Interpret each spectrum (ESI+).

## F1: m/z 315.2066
{"peak_list": {"167.085": [100, "C13H11+ (loss of C6H16N2O2)"], "149.060": [23, "C9H9O2+ (loss of C10H18N2)"], "90.977": 22, "64.978": 16, "168.089": 12, "159.972": 7, "111.050": 7, "60.045": [7, "C2H6NO+"]}}
Result: Best ion formula, uncertain: C19H27N2O2+. Estimated probability 0.51. Eluted at 264 s.
Possible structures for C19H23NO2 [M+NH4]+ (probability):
  4-(2-benzhydryloxyethyl)morpholine, c1ccc(C(OCCN2CCOCC2)c2ccccc2)cc1, p=0.12
  other, p=0.88

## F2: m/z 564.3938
{"peak_list": {"70.065": [100, "C4H8N+"], "81.070": [75, "C6H9+"], "112.087": [56, "C5H10N3+"], "564.394": [35, "precursor"], "60.056": 33, "275.117": [27, "C10H19N4O3S+"], "157.108": [19, "C6H13N4O+"], "140.082": [19, "C6H10N3O+"], "69.070": [18, "C5H9+"], "115.087": [16, "C5H11N2O+"], "233.095": [12, "C9H17N2O3S+"], "95.085": [10, "C7H11+"], "146.027": [10, "C5H8NO2S+"], "87.079": 9, "98.060": [9, "C5H8NO+"], "67.055": [9, "C5H7+"], "121.101": [8, "C9H13+"], "215.085": 8, "137.133": [8, "C10H17+"], "547.366": [8, "C30H51N4O3S+ (loss of NH3)"], "327.749": 7, "97.076": [6, "C5H9N2+"]}}
Result: C30H54N5O3S+; most likely C30H53N5O3S as [M+H]+. No structure assigned. Estimated probability 0.88. Eluted at 283 s.
Possible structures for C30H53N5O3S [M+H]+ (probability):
  COC(=O)C(CSCC=C(C)CCC=C(C)CCC=C(C)CCC=C(C)C)NC(=O)C(N)CCCN=C(N)N (in silico), p=0.18
  other, p=0.82

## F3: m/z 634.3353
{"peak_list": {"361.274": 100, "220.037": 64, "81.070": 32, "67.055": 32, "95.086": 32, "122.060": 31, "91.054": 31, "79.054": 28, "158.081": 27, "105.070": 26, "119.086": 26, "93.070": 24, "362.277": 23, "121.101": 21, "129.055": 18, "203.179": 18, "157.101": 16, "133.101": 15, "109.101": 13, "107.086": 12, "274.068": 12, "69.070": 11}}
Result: Small ions: 158.081 C7H12NO3+, 157.101 C12H13+, 133.101 C10H13+, 129.055 C6H9O3+, 122.060 C7H8NO+, 121.101 C9H13+, 119.086 C9H11+, 109.101 C8H13+, 107.086 C8H11+, 105.070 C8H9+, 95.086 C7H11+, 93.070 C7H9+, 91.054 C7H7+, 81.070 C6H9+, 79.054 C6H7+, 69.070 C5H9+, 67.055 C5H7+. Formula candidates: C35H49NNaO8+ 0.09. Eluted at 299 s.

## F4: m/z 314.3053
{"peak_list": {"255.232": [100, "C16H31O2+ (loss of C3H9N)"], "314.305": [29, "precursor"], "149.060": 19, "256.235": 12, "275.209": 6, "149.042": 5, "165.048": 4}}
Result: [M]+ of C19H40NO2; a weak lead is trimethyl(2-tetradecanoyloxyethyl)azanium, CCCCCCCCCCCCCC(=O)OCC[N+](C)(C)C or something close to it. Likely class: Organonitrogen compounds. Estimated probability 0.63. Eluted at 306 s.
Possible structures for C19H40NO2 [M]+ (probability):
  trimethyl(2-tetradecanoyloxyethyl)azanium, CCCCCCCCCCCCCC(=O)OCC[N+](C)(C)C, p=0.63
  other, p=0.37

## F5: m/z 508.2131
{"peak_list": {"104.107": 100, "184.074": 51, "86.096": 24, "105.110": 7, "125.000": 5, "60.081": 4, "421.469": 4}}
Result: Small ions: 104.107 C5H14NO+, 86.096 C5H12N+. Formula candidates: C27H35NNaO5S+ 0.10. Eluted at 316 s.

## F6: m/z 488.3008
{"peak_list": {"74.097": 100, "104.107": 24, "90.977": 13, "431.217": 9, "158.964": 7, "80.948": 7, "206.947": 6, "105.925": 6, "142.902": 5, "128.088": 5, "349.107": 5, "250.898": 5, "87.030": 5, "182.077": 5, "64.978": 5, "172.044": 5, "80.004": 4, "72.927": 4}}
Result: Small ions: 104.107 C5H14NO+, 74.097 C4H12N+. Eluted at 288 s.

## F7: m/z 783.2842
{"peak_list": {"309.121": [100, "C16H18N2NaO3+"], "321.121": [16, "C17H18N2NaO3+"], "310.124": 13, "277.131": [10, "C16H18N2NaO+"]}}
Result: Best ion formula, uncertain: C39H44N4NaO12+. Estimated probability 0.55. Eluted at 275 s.
Possible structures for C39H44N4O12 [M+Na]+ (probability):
  Bilirubin glucuronide, C=CC1=C(C)C(=Cc2[nH]c(Cc3[nH]c(C=C4NC(=O)C(C)=C4C=C)c(C)c3CCC(=O)O)c(CCC(=O)OC3OC(C(=O)O)C(O)C(O)C3O)c2C)NC1=O, p=0.24
  mono(glucosyluronic acid)bilirubin, C=CC1=C(C)C(=Cc2[nH]c(Cc3[nH]c(C=C4NC(=O)C(C)=C4C=C)c(C)c3CCC(=O)OC3OC(C(=O)O)C(O)C(O)C3O)c(CCC(=O)O)c2C)NC1=O, p=0.20
  other, p=0.56

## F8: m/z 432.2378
{"peak_list": {"105.070": [100, "C8H9+"], "121.065": [29, "C8H9O+"], "106.073": 10, "69.034": [7, "C4H5O+"], "90.977": 5, "147.065": [4, "C6H11O4+"]}}
Result: Best ion formula, uncertain: C24H34NO6+. Estimated probability 0.85. Eluted at 266 s.

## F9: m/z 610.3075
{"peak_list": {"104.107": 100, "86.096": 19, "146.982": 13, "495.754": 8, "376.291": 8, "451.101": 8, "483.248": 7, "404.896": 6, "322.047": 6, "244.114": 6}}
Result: Small ions: 104.107 C5H14NO+, 86.096 C5H12N+. Eluted at 307 s.

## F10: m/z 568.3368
{"peak_list": {"146.982": [100, "C2H5NaO4P+"], "184.073": 96, "86.096": [48, "C5H12N+"], "104.107": [36, "C5H14NO+"], "81.070": [9, "C6H9+"], "363.289": [8, "C23H39O3+"], "93.070": [8, "C7H9+"], "121.101": [8, "C9H13+"], "95.086": [7, "C7H11+"], "67.055": [7, "C5H7+"], "509.265": [7, "C25H43NaO7P+ (loss of C3H9N)"], "510.268": 5, "568.335": [5, "precursor"], "543.670": 5, "227.213": 4, "60.081": [4, "C3H10N+"], "106.848": 4, "517.872": 4, "74.999": 4}}
Result: Best ion formula, uncertain: C28H52NNaO7P+. Likely class: Glycerophospholipids. Estimated probability 0.74. Eluted at 315 s.

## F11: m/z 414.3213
{"peak_list": {"119.086": [100, "C9H11+"], "414.321": [74, "precursor"], "95.085": [43, "C7H11+"], "109.101": [34, "C8H13+"], "81.070": [27, "C6H9+"], "111.117": [18, "C8H15+"], "85.028": [16, "C4H5O2+"], "97.101": [16, "C7H13+"], "60.081": [15, "C3H10N+"], "123.117": [15, "C9H15+"], "69.070": [15, "C5H9+"], "83.086": [13, "C6H11+"], "90.977": 13, "137.133": [12, "C10H17+"], "193.196": [11, "C14H25+"], "211.206": [9, "C14H27O+"], "64.978": 8, "135.081": [7, "C9H11O+"], "107.086": [6, "C8H11+"], "67.054": [6, "C5H7+"], "120.089": 6, "80.948": 5}}
Result: The ion is C23H44NO5+. Estimated probability 1.00. Eluted at 285 s.

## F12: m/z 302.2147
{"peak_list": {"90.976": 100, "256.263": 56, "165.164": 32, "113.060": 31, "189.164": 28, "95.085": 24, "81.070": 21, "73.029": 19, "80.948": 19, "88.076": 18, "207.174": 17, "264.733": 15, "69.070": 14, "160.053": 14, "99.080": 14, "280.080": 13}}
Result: Small ions: 165.164 C12H21+, 113.060 C6H9O2+, 99.080 C6H11O+, 95.085 C7H11+, 88.076 C4H10NO+, 81.070 C6H9+, 73.029 C3H5O2+, 69.070 C5H9+. Eluted at 262 s.

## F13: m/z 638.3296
{"peak_list": {"361.273": [100, "C23H37O3+"], "119.086": [26, "C9H11+"], "81.070": [24, "C6H9+"], "362.277": 23, "91.054": [22, "C7H7+"], "67.055": [22, "C5H7+"], "93.070": [20, "C7H9+"], "129.055": [19, "C6H9O3+"], "203.179": [19, "C15H23+"], "95.085": [17, "C7H11+"], "104.107": 16, "105.070": [14, "C8H9+"], "79.054": [14, "C6H7+"], "269.226": [11, "C20H29+"], "133.101": [11, "C10H13+"], "107.086": [10, "C8H11+"], "121.101": [10, "C9H13+"], "145.101": [9, "C11H13+"], "146.982": 9, "69.070": [8, "C5H9+"], "109.101": [8, "C8H13+"], "204.183": 8}}
Result: Likely the lipid LPI 20:4 (C29H49O12P, [M+NH4]+). Estimated probability 0.84. Eluted at 303 s.

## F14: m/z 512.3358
{"peak_list": {"104.107": [100, "C5H14NO+"], "184.074": [62, "C5H15NO4P+"], "86.096": [17, "C5H12N+"], "125.000": [8, "C2H6O4P+"], "105.110": 5, "60.081": [5, "C3H10N+"], "185.077": 4, "512.336": [4, "precursor"]}}
Result: A weak lead: LPC 16:0;O, C24H50NO8P, [M+H]+. Estimated probability 0.99. Eluted at 293 s.

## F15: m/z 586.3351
{"peak_list": {"313.273": [100, "C19H37O3+"], "158.081": [45, "C7H12NO3+"], "122.060": [35, "C7H8NO+"], "140.071": [29, "C7H10NO2+"], "314.277": 24, "176.092": [22, "C7H14NO4+"], "146.982": 21, "57.070": [14, "C4H9+"], "71.086": [12, "C5H11+"], "220.037": [10, "C7H11NO5P+"], "86.060": [9, "C4H8NO+"], "85.101": [9, "C6H13+"], "514.293": [7, "C26H45NO7P+ (loss of H8O4)"], "95.049": [6, "C6H7O+"], "67.055": [6, "C5H7+"], "86.096": [6, "C5H12N+"], "81.070": [5, "C6H9+"], "95.086": [5, "C7H11+"], "515.296": 4, "459.247": 4, "109.101": [4, "C8H13+"], "294.074": [4, "C10H17NO7P+"]}}
Result: Best ion formula, uncertain: C26H53NO11P+. Estimated probability 0.72. Eluted at 310 s.

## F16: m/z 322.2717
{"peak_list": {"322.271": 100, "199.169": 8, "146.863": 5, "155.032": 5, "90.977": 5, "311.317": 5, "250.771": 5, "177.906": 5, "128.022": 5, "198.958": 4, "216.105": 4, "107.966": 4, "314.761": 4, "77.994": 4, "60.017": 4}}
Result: The ion is C18H37NNaO2+. Another ion of the same compound would help confirm this. Eluted at 291 s.

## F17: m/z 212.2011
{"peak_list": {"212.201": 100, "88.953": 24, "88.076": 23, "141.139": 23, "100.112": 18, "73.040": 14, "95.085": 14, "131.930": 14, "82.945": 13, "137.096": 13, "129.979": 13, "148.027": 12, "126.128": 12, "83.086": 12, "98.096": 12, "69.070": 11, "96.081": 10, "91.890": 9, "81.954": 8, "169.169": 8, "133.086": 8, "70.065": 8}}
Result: C13H26NO+; most likely C13H25NO as [M+H]+. No structure assigned. Eluted at 283 s.

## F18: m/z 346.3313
{"peak_list": {"60.045": [100, "C2H6NO+"], "346.331": [61, "precursor"], "90.977": 58, "80.948": 29, "310.310": [22, "C20H40NO+ (loss of 2 H2O)"], "328.320": [15, "C20H42NO2+ (loss of H2O)"], "64.978": 8, "62.060": [7, "C2H8NO+"], "70.065": [7, "C4H8N+"], "56.050": [6, "C3H6N+"], "287.212": 6, "69.070": [6, "C5H9+"], "196.209": 6, "90.863": 4}}
Result: The ion is C20H44NO3+. A better scan would help confirm this. Estimated probability 0.95. Eluted at 308 s.

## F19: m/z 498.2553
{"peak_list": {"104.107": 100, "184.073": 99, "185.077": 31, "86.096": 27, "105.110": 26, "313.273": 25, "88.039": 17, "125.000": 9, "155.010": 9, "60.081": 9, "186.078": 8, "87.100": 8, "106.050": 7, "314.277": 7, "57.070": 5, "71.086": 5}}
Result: Small ions: 106.050 C3H8NO3+, 104.107 C5H14NO+, 88.039 C3H6NO2+, 86.096 C5H12N+, 60.081 C3H10N+, 57.070 C4H9+. Eluted at 315 s.

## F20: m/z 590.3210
{"peak_list": {"146.982": [100, "C2H5NaO4P+"], "86.096": [42, "C5H12N+"], "531.251": 14, "407.255": 13, "79.054": [10, "C6H7+"], "385.275": 9, "436.655": 9, "462.737": 8, "562.845": 8, "91.054": [7, "C7H7+"], "271.931": 7, "104.107": [7, "C5H14NO+"], "93.070": [7, "C7H9+"], "67.055": [7, "C5H7+"], "288.917": 7, "66.978": 6}}
Result: A weak lead: LPC 22:6, C30H50NO7P, [M+Na]+. Estimated probability 0.58. Eluted at 304 s.

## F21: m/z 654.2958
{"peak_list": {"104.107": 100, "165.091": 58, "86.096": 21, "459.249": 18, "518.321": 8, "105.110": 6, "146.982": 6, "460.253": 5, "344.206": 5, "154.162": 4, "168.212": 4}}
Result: Small ions: 104.107 C5H14NO+, 86.096 C5H12N+. Eluted at 318 s.

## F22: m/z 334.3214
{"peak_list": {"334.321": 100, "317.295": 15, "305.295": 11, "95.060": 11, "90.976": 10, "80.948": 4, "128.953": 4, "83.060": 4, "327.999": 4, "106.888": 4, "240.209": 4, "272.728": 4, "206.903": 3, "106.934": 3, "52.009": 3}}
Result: Best ion formula, uncertain: C21H40N3+. Eluted at 261 s.

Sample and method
Sample origin: Mus sp.
MS platform: Q Exactive
Preparation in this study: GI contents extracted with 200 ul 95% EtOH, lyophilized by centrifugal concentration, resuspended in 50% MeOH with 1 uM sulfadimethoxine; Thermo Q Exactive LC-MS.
Material: small intestine lumen contents
Title: Mice GI lumen contents
MassIVE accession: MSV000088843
